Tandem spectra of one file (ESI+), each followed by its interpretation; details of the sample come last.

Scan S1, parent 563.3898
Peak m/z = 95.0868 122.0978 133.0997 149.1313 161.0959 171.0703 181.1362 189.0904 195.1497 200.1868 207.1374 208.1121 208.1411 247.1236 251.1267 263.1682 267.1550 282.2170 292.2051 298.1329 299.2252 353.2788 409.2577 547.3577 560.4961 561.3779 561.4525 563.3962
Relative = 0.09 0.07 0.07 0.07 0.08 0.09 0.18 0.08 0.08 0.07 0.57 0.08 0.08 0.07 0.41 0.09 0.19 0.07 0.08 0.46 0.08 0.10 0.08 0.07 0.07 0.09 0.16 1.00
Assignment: Fragments with one fitting formula: 122.0978 C8H12N+, 95.0868 C7H11+. Retention time: 7.9 min.

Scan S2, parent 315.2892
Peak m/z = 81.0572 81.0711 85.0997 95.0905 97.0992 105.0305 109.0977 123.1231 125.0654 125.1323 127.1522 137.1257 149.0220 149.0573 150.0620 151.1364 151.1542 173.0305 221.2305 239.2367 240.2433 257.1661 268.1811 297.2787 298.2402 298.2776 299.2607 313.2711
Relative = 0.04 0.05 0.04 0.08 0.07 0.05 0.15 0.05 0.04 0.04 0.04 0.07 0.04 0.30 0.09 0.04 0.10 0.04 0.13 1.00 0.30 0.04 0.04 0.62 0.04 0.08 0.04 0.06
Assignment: Ion C19H39O3+, likely [M+H]+ of C19H38O3; structure open. This scan alone may not settle the call. Confidence 0.78. Retention time: 7.9 min.
Peaks: 81.0711 C6H9+; 239.2367 C16H31O+ (loss of C3H8O2); 297.2787 C19H37O2+ (loss of H2O)
Candidates for C19H38O3 [M+H]+, with the chance of each: 16% 2-hydroxypropyl hexadecanoate, CCCCCCCCCCCCCCCC(=O)OCC(C)O; 84% other

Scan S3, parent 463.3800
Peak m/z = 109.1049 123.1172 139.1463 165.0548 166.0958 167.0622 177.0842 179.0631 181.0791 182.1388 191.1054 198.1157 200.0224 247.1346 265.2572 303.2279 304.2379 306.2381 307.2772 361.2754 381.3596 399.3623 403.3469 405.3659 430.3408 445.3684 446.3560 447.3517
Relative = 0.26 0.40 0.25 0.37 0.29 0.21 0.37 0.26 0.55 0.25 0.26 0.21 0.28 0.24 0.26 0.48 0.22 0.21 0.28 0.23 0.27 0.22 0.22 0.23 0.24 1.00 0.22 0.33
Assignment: Tentative composition C29H51O4+. This scan alone may not settle the call. Some main peaks are unassigned, so the spectrum may be mixed. Retention time: 7.9 min.

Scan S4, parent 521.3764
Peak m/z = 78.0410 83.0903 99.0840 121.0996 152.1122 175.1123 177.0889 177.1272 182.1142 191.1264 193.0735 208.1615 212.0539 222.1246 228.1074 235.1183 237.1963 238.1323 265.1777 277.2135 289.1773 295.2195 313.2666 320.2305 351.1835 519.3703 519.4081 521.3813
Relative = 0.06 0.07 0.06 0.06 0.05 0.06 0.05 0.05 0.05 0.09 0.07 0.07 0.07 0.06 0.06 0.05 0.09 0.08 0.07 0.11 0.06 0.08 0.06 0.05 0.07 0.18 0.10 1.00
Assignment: Tentative composition C29H54NaO6+. This ion alone may not settle the call. Retention time: 8.0 min.

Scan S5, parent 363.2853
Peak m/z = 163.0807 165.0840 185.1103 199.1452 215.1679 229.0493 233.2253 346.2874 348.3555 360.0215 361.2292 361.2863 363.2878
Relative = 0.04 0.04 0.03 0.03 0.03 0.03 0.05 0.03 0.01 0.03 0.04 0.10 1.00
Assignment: The ion is C21H40NaO3+. This ion alone may not settle the call. Retention time: 8.0 min.

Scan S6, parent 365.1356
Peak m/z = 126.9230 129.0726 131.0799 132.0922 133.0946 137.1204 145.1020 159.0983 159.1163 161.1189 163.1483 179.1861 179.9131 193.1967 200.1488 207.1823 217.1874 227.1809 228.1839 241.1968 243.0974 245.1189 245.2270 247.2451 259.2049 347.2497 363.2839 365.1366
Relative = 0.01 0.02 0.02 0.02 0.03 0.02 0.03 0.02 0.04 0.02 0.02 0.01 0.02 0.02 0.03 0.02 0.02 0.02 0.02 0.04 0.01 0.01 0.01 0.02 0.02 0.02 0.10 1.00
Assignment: Tentative composition C20H22NaO5+. This ion alone may not settle the call. Retention time: 8.0 min.

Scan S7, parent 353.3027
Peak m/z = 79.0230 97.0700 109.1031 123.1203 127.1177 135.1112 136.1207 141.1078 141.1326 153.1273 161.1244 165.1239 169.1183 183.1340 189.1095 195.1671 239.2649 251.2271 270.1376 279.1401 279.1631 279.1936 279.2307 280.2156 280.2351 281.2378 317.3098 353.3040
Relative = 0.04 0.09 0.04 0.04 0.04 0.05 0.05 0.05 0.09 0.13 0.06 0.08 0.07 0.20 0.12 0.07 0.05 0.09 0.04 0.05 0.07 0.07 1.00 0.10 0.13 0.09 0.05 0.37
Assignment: Tentative composition C22H41O3+. This scan alone may not settle the call. Confidence 0.77. Retention time: 8.1 min.
Peaks: 153.1273 C10H17O+; 279.2307 C18H31O2+ (loss of C4H10O); 353.3040 precursor
Candidates for C22H40O3 [M+H]+, with the chance of each: 10% tert-butyl 9-oxooctadec-10-enoate, CCCCCCCC=CC(=O)CCCCCCCC(=O)OC(C)(C)C; 90% other

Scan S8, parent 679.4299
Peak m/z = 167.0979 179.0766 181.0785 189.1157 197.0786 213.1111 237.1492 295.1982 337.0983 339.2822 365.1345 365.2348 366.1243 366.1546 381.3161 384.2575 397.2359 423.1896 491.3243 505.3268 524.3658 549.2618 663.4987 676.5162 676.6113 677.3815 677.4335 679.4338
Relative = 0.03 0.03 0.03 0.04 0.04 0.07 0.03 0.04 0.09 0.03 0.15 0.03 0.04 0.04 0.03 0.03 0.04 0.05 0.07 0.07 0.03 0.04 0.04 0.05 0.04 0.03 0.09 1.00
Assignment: Tentative composition C36H64NaO10+. This ion alone may not settle the call. Retention time: 8.1 min.

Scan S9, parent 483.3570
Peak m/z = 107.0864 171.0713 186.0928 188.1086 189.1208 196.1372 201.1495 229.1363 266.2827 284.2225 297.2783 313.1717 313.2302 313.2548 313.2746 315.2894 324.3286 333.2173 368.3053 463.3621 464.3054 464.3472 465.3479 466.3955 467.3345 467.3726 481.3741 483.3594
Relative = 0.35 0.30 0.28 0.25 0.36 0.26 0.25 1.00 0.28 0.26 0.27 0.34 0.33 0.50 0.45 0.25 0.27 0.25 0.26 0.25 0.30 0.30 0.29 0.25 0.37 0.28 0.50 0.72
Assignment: Losses from the precursor: H2O to 465.3479. Fragments with one fitting formula: 107.0864 C8H11+. Retention time: 8.1 min.

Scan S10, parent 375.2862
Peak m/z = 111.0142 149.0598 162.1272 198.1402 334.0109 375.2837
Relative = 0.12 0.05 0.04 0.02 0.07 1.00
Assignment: The ion is C22H40NaO3+. This ion alone may not settle the call. Retention time: 8.1 min.

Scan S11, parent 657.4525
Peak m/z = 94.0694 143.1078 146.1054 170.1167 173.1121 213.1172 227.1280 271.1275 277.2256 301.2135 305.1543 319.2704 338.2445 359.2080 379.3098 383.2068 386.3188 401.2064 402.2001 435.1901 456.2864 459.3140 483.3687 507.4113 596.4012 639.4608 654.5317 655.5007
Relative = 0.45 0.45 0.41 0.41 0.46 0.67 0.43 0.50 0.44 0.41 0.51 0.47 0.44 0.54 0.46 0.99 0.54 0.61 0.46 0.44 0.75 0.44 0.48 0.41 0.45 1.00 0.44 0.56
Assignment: The ion is C36H65O10+. This scan alone may not settle the call. Retention time: 8.1 min.

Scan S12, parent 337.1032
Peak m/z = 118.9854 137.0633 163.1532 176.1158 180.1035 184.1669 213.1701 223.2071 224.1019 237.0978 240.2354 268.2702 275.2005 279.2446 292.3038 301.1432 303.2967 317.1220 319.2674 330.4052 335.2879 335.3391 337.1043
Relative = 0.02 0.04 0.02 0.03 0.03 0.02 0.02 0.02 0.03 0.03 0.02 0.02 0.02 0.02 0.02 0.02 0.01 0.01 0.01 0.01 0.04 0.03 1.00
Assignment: Tentative composition C18H18NaO5+. This ion alone may not settle the call. Retention time: 8.1 min.

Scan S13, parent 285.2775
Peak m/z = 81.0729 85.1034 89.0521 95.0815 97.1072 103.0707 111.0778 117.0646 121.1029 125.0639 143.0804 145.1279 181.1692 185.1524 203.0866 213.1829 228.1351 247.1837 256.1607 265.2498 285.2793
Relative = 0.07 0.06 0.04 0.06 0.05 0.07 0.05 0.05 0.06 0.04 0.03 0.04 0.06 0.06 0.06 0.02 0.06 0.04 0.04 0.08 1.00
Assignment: Tentative composition C18H37O2+. This scan alone may not settle the call. Retention time: 8.2 min.

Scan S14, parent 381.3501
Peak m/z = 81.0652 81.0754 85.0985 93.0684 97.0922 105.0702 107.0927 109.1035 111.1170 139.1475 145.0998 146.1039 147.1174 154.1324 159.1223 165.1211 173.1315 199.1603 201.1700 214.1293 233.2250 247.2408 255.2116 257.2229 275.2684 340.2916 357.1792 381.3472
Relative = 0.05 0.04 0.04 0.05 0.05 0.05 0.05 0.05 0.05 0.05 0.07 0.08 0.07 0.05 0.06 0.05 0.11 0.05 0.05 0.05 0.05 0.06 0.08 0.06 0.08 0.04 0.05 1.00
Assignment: Tentative composition C28H45+. Retention time: 8.2 min.

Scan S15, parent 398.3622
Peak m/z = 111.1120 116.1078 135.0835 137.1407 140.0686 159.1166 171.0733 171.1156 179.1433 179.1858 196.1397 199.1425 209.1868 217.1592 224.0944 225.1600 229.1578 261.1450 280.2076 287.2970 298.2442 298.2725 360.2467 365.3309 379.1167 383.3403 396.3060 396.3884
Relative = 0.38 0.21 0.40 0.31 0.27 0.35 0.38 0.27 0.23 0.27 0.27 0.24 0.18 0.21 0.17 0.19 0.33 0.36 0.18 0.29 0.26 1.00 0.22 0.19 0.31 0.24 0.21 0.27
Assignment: Tentative composition C24H48NO3+. Some main peaks are unassigned, so the spectrum may be mixed. Retention time: 8.2 min.

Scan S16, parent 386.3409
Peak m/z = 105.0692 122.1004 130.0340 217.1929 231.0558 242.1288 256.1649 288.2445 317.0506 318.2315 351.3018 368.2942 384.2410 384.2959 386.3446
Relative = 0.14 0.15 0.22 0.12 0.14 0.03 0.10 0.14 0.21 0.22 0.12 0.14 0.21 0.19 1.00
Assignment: The ion is C26H44NO+. This scan alone may not settle the call. Retention time: 8.2 min.

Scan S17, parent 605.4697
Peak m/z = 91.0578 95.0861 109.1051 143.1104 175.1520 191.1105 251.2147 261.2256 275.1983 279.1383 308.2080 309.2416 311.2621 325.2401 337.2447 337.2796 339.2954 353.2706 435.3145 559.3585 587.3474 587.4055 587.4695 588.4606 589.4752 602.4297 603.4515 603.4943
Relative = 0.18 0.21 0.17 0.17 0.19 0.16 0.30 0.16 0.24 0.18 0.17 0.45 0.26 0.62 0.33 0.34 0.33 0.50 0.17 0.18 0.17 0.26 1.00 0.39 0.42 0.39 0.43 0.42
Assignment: Tentative composition C32H65N2O8+. This ion alone may not settle the call. Retention time: 8.3 min.

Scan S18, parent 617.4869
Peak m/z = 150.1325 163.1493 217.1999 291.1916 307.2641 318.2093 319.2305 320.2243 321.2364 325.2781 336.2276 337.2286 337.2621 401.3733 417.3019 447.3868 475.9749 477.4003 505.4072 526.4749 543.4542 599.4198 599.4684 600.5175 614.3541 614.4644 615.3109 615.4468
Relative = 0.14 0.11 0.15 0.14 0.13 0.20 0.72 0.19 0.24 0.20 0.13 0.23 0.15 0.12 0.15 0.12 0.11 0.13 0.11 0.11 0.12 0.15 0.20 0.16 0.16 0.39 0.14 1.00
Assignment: Fragments with one fitting formula: 163.1493 C12H19+. Retention time: 8.4 min.

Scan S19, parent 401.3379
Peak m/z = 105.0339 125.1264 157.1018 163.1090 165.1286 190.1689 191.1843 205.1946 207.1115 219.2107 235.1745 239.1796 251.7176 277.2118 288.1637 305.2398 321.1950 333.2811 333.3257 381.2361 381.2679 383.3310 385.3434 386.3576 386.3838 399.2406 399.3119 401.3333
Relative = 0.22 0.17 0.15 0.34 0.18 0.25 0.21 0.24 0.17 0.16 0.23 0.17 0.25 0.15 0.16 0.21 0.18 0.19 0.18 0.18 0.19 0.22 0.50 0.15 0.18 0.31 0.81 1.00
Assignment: Losses from the precursor: H2O to 383.3310. Fragments with one fitting formula: 157.1018 C12H13+. Retention time: 8.4 min.

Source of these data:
Species: Homo sapiens
Instrument: maXis
Preparation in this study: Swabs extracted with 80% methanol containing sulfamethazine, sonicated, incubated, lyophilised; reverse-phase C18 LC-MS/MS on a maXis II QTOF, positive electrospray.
Sample: clinical group: deceased; treatment: decomposition of donor body outdoors; method: reverse phase C18, positive ESI, maXis II; material: skin swab; extract: 80% methanol
Title: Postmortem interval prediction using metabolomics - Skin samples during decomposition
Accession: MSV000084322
